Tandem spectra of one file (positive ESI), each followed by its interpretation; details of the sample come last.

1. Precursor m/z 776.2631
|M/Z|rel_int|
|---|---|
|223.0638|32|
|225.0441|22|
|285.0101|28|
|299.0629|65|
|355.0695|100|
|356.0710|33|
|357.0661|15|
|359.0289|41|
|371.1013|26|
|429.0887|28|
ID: Reads as siloxane background ion. Retention time: 924 s.

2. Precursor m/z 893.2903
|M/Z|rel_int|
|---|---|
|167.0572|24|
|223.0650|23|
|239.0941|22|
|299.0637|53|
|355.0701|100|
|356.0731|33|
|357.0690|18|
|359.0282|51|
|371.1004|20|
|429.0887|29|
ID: Reads as siloxane background ion. Retention time: 974 s.

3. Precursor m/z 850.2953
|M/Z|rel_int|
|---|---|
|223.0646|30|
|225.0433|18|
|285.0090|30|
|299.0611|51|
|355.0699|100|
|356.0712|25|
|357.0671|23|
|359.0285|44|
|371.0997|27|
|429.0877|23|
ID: Reads as siloxane background ion. Retention time: 976 s.

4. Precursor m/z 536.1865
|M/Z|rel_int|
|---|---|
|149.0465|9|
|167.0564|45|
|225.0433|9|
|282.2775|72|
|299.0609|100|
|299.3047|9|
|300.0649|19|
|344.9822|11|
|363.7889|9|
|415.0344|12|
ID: Reads as siloxane background ion. Retention time: 985 s.

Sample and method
Acquired on: maXis
Run type: blank
Dataset: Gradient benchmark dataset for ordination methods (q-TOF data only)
